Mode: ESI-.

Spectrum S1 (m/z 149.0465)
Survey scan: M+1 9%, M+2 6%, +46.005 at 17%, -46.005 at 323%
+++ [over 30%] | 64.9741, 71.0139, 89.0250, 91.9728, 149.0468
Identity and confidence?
Tentative composition C6H5N4O-. It comes off at 653 s. Energy setting: 53.

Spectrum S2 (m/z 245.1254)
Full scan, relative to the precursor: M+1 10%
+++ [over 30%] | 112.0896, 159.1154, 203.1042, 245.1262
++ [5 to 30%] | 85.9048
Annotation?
C9H17N4O4-; most likely C9H18N4O4 as [M-H]-. No structure assigned. Likely class: Carboxylic acids and derivatives. This scan alone may not settle the call. (p = 0.88). It comes off at 656 s. Energy setting: 53.
Possible structures for C9H18N4O4 [M-H]- (probability): 0.20 Octopine, CC(NC(CCCNC(=N)N)C(=O)O)C(=O)O; 0.11 CC(O)C(=O)NC(CCCNC(=N)N)C(=O)O (in silico); 0.06 5-carbamimidamido-2-(2-carboxyethylamino)pentanoic acid, N=C(N)NCCCC(NCCC(=O)O)C(=O)O; 0.63 none of these
Peak assignments: 245.1262 C9H17N4O4- (precursor); 203.1042 C8H15N2O4-

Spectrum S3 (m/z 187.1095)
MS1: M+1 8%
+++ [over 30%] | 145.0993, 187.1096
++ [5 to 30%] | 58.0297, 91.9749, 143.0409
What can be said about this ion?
C8H15N2O3-; most likely C8H16N2O3 as [M-H]-. No structure assigned. (p = 0.90). It comes off at 656 s. Energy setting: 53.
Possible structures for C8H16N2O3 [M-H]- (probability): 0.10 N-alpha-acetyllysine, CC(=O)NC(CCCCN)C(=O)O; 0.90 none of these
Peak assignments: 187.1096 C8H15N2O3- (precursor); 145.0993 C6H13N2O2-; 58.0297 C2H4NO-

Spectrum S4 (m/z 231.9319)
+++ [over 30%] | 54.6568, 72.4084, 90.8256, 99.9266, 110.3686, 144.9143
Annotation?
Reads as inorganic or metal-containing ion. This scan alone may not settle the call. (p = 0.78). It comes off at 659 s. Energy setting: 53.

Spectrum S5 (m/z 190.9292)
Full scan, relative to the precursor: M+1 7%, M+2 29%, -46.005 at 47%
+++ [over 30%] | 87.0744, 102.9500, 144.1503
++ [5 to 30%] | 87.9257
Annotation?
Reads as inorganic or metal-containing ion. This scan alone may not settle the call. (p = 0.78). It comes off at 660 s. Energy setting: 53.

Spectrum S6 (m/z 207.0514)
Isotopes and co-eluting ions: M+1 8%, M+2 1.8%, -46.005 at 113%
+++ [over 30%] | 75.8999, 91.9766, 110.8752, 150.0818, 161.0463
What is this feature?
Tentative composition C8H15O2S2-. Much of the strong signal is not assigned to this ion. It comes off at 662 s. Energy setting: 53.

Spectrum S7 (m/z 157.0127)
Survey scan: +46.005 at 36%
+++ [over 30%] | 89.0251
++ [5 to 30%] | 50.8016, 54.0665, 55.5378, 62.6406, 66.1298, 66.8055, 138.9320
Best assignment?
Tentative composition C5H2N4NaO-. This ion alone may not settle the call. Much of the strong signal is not assigned to this ion. It comes off at 662 s. Energy setting: 53.

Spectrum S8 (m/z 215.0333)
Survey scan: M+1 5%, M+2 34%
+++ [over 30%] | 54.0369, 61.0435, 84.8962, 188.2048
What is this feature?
Tentative composition C7H8ClN4O2-. This ion alone may not settle the call. Much of the strong signal is not assigned to this ion. It comes off at 663 s. Energy setting: 53.

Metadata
Species: Rattus norvegicus
Mass spectrometer: Thermo Q Exactive Orbitrap
Material: serum
Dose: 15 mg/kg/day
Time: 3 weeks treatment
Treatment: fluoxetine
Health: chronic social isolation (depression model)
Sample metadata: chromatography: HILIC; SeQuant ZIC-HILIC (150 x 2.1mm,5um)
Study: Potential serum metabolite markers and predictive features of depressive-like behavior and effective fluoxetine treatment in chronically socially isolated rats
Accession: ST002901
